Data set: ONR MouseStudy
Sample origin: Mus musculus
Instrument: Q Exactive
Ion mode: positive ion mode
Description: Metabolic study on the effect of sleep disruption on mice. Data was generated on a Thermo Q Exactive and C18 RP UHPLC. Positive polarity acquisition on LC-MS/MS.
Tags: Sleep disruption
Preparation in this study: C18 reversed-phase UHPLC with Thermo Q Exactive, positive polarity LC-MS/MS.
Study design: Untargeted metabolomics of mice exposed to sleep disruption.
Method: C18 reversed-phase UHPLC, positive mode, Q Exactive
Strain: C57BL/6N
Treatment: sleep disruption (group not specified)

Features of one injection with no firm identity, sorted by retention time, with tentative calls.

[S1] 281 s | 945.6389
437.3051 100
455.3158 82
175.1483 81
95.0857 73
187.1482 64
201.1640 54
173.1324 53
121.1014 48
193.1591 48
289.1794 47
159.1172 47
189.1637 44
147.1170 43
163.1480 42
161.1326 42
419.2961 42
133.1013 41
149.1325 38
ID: Tentative composition C58H89O10+. This ion alone may not settle the call.
Assigned peaks: 95.0857: C7H11+ | 147.1170: C11H15+ | 149.1325: C11H17+ | 159.1172: C12H15+ | 161.1326: C12H17+ | 163.1480: C12H19+ | 173.1324: C13H17+ | 175.1483: C13H19+ | 187.1482: C14H19+ | 189.1637: C14H21+ | 193.1591: C13H21O+ | 201.1640: C15H21+ | 289.1794: C18H25O3+ | 419.2961: C29H39O2+ | 437.3051: C29H41O3+ | 455.3158: C29H43O4+

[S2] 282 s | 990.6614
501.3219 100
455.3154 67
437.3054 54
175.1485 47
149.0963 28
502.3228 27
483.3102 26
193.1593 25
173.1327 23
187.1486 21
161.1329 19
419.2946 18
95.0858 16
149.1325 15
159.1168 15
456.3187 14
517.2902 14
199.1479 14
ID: Low-mass fragments fit 173.1327 C13H17+, 161.1329 C12H17+, 159.1168 C12H15+, 149.1325 C11H17+, 149.0963 C10H13O+, 95.0858 C7H11+.

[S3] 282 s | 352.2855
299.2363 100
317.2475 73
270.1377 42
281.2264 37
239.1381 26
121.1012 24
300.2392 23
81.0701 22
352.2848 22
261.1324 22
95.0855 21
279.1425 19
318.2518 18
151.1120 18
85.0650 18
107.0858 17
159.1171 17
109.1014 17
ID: Likely formula C21H34O3 ([M+NH4]+, ion C21H38NO3+).
Possible structures for C21H34O3 [M+NH4]+ (probability): 5alpha-pregnan-3alpha,11beta-diol-20-one, CC(=O)C1CCC2C3CCC4CC(O)CCC4(C)C3C(O)CC12C 0.14 | CC(=O)C1CCC2C3CC(O)C4CC(O)CCC4(C)C3CCC12C 0.10 | 3alpha,12alpha-Dihydroxy-5beta-pregnan-20-one, CC(=O)C1CCC2C3CCC4CC(O)CCC4(C)C3CC(O)C12C 0.04 | CC(=O)C1(O)CCC2C3CCC4CC(O)CCC4(C)C3CCC21C 0.04 | other 0.68
Assigned peaks: 81.0701: C6H9+ | 85.0650: C5H9O+ | 95.0855: C7H11+ | 107.0858: C8H11+ | 109.1014: C8H13+ | 151.1120: C10H15O+ | 159.1171: C12H15+ | 281.2264: C21H29+ | 299.2363: C21H31O+ | 317.2475: C21H33O2+ | 352.2848: C21H38NO3+ precursor

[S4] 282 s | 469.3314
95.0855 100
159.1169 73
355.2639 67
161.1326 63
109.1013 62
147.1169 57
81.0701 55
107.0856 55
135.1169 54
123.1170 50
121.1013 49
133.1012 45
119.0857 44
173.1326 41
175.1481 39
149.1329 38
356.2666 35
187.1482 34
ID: Ion formula C30H45O4+; adduct and structure open. This scan alone may not settle the call.
Assigned peaks: 81.0701: C6H9+ | 95.0855: C7H11+ | 107.0856: C8H11+ | 109.1013: C8H13+ | 119.0857: C9H11+ | 123.1170: C9H15+ | 135.1169: C10H15+ | 147.1169: C11H15+ | 149.1329: C11H17+ | 159.1169: C12H15+ | 161.1326: C12H17+ | 173.1326: C13H17+ | 175.1481: C13H19+ | 187.1482: C14H19+ | 355.2639: C24H35O2+

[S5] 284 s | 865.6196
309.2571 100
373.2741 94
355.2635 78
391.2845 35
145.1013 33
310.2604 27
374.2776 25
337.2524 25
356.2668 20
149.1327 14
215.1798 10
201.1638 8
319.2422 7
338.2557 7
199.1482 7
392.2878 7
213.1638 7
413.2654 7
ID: Low-mass fragments fit 149.1327 C11H17+, 145.1013 C11H13+.

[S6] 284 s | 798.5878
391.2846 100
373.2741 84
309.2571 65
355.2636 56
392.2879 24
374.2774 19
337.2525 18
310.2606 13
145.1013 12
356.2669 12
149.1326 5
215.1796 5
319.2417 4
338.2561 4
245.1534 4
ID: Likely 12-Ketolithocholic acid, CC(CCC(=O)O)C1CCC2C3CCC4CC(O)CCC4(C)C3CC(=O)C12C or a close isomer (C24H38O4, [2M+NH4]+). This ion alone may not settle the call.
Assigned peaks: 145.1013: C11H13+ | 149.1326: C11H17+ | 215.1796: C16H23+ | 309.2571: C23H33+ | 319.2417: C24H31+ | 337.2525: C24H33O+ | 355.2636: C24H35O2+ | 373.2741: C24H37O3+ | 391.2846: C24H39O4+

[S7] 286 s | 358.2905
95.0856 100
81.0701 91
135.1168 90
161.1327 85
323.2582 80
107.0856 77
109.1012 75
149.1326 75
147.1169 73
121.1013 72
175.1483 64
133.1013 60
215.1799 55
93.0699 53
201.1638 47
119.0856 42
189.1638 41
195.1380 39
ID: Low-mass fragments fit 149.1326 C11H17+, 147.1169 C11H15+, 135.1168 C10H15+, 119.0856 C9H11+, 109.1012 C8H13+, 107.0856 C8H11+, 95.0856 C7H11+, 93.0699 C7H9+, 81.0701 C6H9+.

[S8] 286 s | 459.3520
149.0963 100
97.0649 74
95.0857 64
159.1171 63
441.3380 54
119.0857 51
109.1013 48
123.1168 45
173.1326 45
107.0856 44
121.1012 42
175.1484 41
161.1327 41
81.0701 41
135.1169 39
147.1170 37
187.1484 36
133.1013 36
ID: Tentative formulas, best first: C26H51O4S+ 0.23. Low-mass fragments fit 173.1326 C13H17+, 161.1327 C12H17+, 159.1171 C12H15+, 149.0963 C10H13O+, 147.1170 C11H15+, 135.1169 C10H15+, 123.1168 C9H15+, 119.0857 C9H11+, 109.1013 C8H13+, 107.0856 C8H11+, 97.0649 C6H9O+, 95.0857 C7H11+, 81.0701 C6H9+.

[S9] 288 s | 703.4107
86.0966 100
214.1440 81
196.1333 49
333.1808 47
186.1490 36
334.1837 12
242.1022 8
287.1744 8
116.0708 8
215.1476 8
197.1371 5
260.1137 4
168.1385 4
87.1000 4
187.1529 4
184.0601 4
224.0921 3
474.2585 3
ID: Tentative composition C33H59N4O12+.
Assigned peaks: 86.0966: C5H12N+ | 116.0708: C5H10NO2+ | 168.1385: C10H18NO+ | 186.1490: C10H20NO2+ | 196.1333: C11H18NO2+ | 214.1440: C11H20NO3+ | 242.1022: C11H16NO5+ | 260.1137: C11H18NO6+ | 287.1744: C17H23N2O2+ | 333.1808: C18H25N2O4+

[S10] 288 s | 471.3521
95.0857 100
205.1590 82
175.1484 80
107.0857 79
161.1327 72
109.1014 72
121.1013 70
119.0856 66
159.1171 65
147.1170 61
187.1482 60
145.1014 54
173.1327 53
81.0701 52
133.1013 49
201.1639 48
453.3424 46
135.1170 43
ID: Tentative formulas, best first: C24H47N4O5+ 0.17. Precursor loses H2O to 453.3424. Low-mass fragments fit 173.1327 C13H17+, 161.1327 C12H17+, 159.1171 C12H15+, 147.1170 C11H15+, 145.1014 C11H13+, 135.1170 C10H15+, 119.0856 C9H11+, 109.1014 C8H13+, 107.0857 C8H11+, 95.0857 C7H11+, 81.0701 C6H9+.

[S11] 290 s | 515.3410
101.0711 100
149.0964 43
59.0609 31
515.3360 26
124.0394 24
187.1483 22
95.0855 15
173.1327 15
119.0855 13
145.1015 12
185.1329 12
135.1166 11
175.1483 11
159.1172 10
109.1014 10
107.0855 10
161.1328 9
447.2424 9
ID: Low-mass fragments fit 173.1327 C13H17+, 161.1328 C12H17+, 159.1172 C12H15+, 149.0964 C10H13O+, 145.1015 C11H13+, 135.1166 C10H15+, 124.0394 C6H6NO2+, 119.0855 C9H11+, 109.1014 C8H13+, 107.0855 C8H11+, 101.0711 C4H9N2O+, 95.0855 C7H11+, 59.0609 C2H7N2+.

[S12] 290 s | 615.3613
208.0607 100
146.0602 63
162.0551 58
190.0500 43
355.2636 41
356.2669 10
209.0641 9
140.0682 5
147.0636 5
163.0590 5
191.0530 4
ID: Tentative composition C34H51N2O8+.
Assigned peaks: 146.0602: C9H8NO+ | 162.0551: C9H8NO2+ | 190.0500: C10H8NO3+ | 208.0607: C10H10NO4+ | 355.2636: C24H35O2+

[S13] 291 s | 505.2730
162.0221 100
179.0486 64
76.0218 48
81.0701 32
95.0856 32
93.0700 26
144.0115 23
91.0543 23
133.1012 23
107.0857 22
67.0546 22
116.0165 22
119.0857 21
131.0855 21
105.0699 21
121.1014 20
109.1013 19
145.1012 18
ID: Tentative composition C27H41N2O5S+.
Assigned peaks: 67.0546: C5H7+ | 76.0218: C2H6NS+ | 81.0701: C6H9+ | 91.0543: C7H7+ | 93.0700: C7H9+ | 95.0856: C7H11+ | 105.0699: C8H9+ | 107.0857: C8H11+ | 109.1013: C8H13+ | 116.0165: C4H6NOS+ | 119.0857: C9H11+ | 131.0855: C10H11+ | 144.0115: C5H6NO2S+ | 145.1012: C11H13+ | 162.0221: C5H8NO3S+

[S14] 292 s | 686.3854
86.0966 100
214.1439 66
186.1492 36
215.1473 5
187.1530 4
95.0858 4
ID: Tentative formulas, best first: C33H56N3O12+ 0.10. Low-mass fragments fit 86.0966 C5H12N+.

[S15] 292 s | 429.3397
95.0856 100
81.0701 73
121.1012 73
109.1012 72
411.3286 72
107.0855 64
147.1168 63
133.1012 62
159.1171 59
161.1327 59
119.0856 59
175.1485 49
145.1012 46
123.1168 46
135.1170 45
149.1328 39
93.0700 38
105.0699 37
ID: Precursor loses H2O to 411.3286. Low-mass fragments fit 161.1327 C12H17+, 159.1171 C12H15+, 149.1328 C11H17+, 147.1168 C11H15+, 145.1012 C11H13+, 135.1170 C10H15+, 123.1168 C9H15+, 119.0856 C9H11+, 109.1012 C8H13+, 107.0855 C8H11+, 105.0699 C8H9+, 95.0856 C7H11+, 93.0700 C7H9+, 81.0701 C6H9+.

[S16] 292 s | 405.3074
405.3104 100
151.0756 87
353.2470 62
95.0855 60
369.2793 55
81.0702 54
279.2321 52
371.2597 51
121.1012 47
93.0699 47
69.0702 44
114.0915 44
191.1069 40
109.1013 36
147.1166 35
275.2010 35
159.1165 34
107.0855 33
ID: Low-mass fragments fit 159.1165 C12H15+, 147.1166 C11H15+, 114.0915 C6H12NO+, 109.1013 C8H13+, 107.0855 C8H11+, 95.0855 C7H11+, 93.0699 C7H9+, 81.0702 C6H9+, 69.0702 C5H9+.

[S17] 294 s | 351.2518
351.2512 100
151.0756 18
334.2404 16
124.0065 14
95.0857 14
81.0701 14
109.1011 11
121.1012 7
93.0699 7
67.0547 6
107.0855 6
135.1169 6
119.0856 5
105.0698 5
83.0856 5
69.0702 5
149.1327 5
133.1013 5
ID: Tentative composition C21H35O4+. This scan alone may not settle the call.
Assigned peaks: 67.0547: C5H7+ | 69.0702: C5H9+ | 81.0701: C6H9+ | 83.0856: C6H11+ | 93.0699: C7H9+ | 95.0857: C7H11+ | 105.0698: C8H9+ | 107.0855: C8H11+ | 109.1011: C8H13+ | 119.0856: C9H11+ | 135.1169: C10H15+ | 149.1327: C11H17+ | 151.0756: C9H11O2+ | 351.2512: C21H35O4+ precursor

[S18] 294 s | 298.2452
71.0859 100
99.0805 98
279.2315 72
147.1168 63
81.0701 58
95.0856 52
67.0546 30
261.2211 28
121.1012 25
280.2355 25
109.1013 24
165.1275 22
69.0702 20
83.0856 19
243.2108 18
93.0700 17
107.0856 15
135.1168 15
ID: Tentative composition C18H33O3+. The selected precursor is its M+1 isotope peak.

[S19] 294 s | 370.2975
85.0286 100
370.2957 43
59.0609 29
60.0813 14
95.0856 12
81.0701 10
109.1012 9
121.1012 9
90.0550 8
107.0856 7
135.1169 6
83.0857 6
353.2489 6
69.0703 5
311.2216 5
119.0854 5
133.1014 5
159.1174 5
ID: Tentative composition C21H40NO4+.
Assigned peaks: 60.0813: C3H10N+ | 69.0703: C5H9+ | 81.0701: C6H9+ | 83.0857: C6H11+ | 85.0286: C4H5O2+ | 90.0550: C3H8NO2+ | 95.0856: C7H11+ | 107.0856: C8H11+ | 109.1012: C8H13+ | 119.0854: C9H11+ | 135.1169: C10H15+ | 159.1174: C12H15+ | 311.2216: C18H31O4+ | 370.2957: C21H40NO4+ precursor

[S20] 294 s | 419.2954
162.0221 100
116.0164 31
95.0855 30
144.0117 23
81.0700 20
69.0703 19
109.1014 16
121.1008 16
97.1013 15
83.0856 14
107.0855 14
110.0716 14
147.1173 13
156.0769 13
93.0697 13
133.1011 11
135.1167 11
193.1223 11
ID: Tentative composition C29H39O2+. May be an in-source fragment.
Assigned peaks: 69.0703: C5H9+ | 81.0700: C6H9+ | 83.0856: C6H11+ | 93.0697: C7H9+ | 95.0855: C7H11+ | 97.1013: C7H13+ | 107.0855: C8H11+ | 109.1014: C8H13+ | 135.1167: C10H15+ | 147.1173: C11H15+ | 193.1223: C12H17O2+

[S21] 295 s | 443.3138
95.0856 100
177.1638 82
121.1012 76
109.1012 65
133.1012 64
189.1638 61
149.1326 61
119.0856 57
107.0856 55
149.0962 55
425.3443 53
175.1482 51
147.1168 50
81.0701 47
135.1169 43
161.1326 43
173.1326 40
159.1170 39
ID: Likely formula C28H42O4 ([M+H]+, ion C28H43O4+).
Possible structures for C28H42O4 [M+H]+ (probability): Triptocalline A, CC1=C2CCC3C(C)(CCC4(C)C5CC(C)C(=O)C(O)C5(C)CCC34C)C2CC(O)C1=O 0.11 | Ilekudinnol B, C=C1C(O)C(O)CC2(C)C1CCC1C3CCC4(C(=O)O)CCC(C)C(C)C4C3=CCC12C 0.06 | other 0.83
Assigned peaks: 81.0701: C6H9+ | 95.0856: C7H11+ | 107.0856: C8H11+ | 109.1012: C8H13+ | 119.0856: C9H11+ | 135.1169: C10H15+ | 147.1168: C11H15+ | 149.0962: C10H13O+ | 149.1326: C11H17+ | 159.1170: C12H15+ | 161.1326: C12H17+ | 173.1326: C13H17+ | 175.1482: C13H19+ | 177.1638: C13H21+ | 189.1638: C14H21+

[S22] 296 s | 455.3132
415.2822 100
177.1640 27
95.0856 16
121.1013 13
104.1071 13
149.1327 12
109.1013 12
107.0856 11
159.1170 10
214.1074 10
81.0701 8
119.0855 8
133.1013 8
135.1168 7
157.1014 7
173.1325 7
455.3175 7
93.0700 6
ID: Tentative composition C29H43O4+.
Assigned peaks: 81.0701: C6H9+ | 93.0700: C7H9+ | 95.0856: C7H11+ | 107.0856: C8H11+ | 109.1013: C8H13+ | 119.0855: C9H11+ | 135.1168: C10H15+ | 149.1327: C11H17+ | 157.1014: C12H13+ | 159.1170: C12H15+ | 173.1325: C13H17+ | 177.1640: C13H21+ | 415.2822: C26H39O4+ | 455.3175: C29H43O4+ precursor

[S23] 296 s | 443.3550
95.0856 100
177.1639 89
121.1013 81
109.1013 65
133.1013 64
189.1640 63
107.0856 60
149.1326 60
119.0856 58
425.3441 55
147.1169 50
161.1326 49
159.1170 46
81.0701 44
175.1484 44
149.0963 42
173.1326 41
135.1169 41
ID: Likely formula C29H46O3 ([M+H]+, ion C29H47O3+).
Assigned peaks: 81.0701: C6H9+ | 95.0856: C7H11+ | 107.0856: C8H11+ | 109.1013: C8H13+ | 119.0856: C9H11+ | 135.1169: C10H15+ | 147.1169: C11H15+ | 149.0963: C10H13O+ | 149.1326: C11H17+ | 159.1170: C12H15+ | 161.1326: C12H17+ | 173.1326: C13H17+ | 175.1484: C13H19+ | 177.1639: C13H21+ | 189.1640: C14H21+

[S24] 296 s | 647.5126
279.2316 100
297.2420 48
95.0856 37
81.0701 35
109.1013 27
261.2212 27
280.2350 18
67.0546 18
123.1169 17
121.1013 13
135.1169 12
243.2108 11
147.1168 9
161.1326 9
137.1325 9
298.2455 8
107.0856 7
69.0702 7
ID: Tentative composition C36H71O9+. This ion alone may not settle the call.
Assigned peaks: 67.0546: C5H7+ | 69.0702: C5H9+ | 81.0701: C6H9+ | 95.0856: C7H11+ | 107.0856: C8H11+ | 109.1013: C8H13+ | 123.1169: C9H15+ | 135.1169: C10H15+ | 137.1325: C10H17+ | 147.1168: C11H15+ | 161.1326: C12H17+ | 243.2108: C18H27+ | 261.2212: C18H29O+ | 279.2316: C18H31O2+ | 297.2420: C18H33O3+

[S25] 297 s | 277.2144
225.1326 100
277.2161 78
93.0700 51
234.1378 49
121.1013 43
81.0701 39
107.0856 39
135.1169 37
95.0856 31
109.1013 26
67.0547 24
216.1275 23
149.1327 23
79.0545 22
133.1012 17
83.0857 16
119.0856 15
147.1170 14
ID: Ion formula C18H29O2+; adduct and structure open.
Assigned peaks: 67.0547: C5H7+ | 79.0545: C6H7+ | 81.0701: C6H9+ | 83.0857: C6H11+ | 93.0700: C7H9+ | 95.0856: C7H11+ | 107.0856: C8H11+ | 109.1013: C8H13+ | 119.0856: C9H11+ | 135.1169: C10H15+ | 147.1170: C11H15+ | 149.1327: C11H17+ | 277.2161: C18H29O2+ precursor
